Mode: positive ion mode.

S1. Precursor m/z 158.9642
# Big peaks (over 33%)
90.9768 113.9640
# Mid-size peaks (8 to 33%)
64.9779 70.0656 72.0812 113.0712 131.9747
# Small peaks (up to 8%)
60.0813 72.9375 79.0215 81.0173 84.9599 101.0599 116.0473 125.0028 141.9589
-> Reads as inorganic or metal-containing ion. A better scan would help confirm this. It comes off at 19 s.

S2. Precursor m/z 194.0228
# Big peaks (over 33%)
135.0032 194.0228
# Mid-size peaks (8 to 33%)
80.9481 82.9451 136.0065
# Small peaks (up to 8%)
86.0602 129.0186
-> By mass alone: 129.0186 C5H5O4+, 86.0602 C4H8NO+. It comes off at 20 s.

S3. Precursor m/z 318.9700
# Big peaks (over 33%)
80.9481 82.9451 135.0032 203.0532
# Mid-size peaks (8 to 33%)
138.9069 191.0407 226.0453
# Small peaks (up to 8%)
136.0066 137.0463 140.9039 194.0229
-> Mass differences fit C6H12O6 to 138.9069. It comes off at 21 s.

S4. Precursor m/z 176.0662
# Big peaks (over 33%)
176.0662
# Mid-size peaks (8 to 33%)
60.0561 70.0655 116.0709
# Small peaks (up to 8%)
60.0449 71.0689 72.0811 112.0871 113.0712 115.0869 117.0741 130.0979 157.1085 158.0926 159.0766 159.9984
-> By mass alone: 113.0712 C5H9N2O+, 60.0449 C2H6NO+. It comes off at 22 s.

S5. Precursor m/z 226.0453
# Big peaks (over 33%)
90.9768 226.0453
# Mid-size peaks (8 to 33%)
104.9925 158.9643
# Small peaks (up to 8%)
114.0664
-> Reads as inorganic or metal-containing ion. It comes off at 22 s.

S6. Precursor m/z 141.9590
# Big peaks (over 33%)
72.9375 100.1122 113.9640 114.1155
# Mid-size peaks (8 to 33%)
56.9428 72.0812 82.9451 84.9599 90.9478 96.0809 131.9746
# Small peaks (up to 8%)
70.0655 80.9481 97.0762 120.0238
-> Reads as inorganic or metal-containing ion. It comes off at 23 s.

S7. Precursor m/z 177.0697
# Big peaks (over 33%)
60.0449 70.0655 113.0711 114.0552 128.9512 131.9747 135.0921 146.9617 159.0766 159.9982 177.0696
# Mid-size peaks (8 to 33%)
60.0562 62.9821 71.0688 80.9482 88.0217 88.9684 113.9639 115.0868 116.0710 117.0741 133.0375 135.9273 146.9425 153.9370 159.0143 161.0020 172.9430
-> By mass alone: 113.0711 C5H9N2O+, 70.0655 C4H8N+, 60.0449 C2H6NO+. It comes off at 24 s.

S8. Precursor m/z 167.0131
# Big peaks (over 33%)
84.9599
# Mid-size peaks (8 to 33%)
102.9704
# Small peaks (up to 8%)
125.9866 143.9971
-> Reads as inorganic or metal-containing ion. It comes off at 27 s.

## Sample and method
Species: Homo sapiens
MS platform: Q Exactive
Sample metadata: material: serum
Data set: U19 T1000 Serum Untargeted Metabolomics
Keywords: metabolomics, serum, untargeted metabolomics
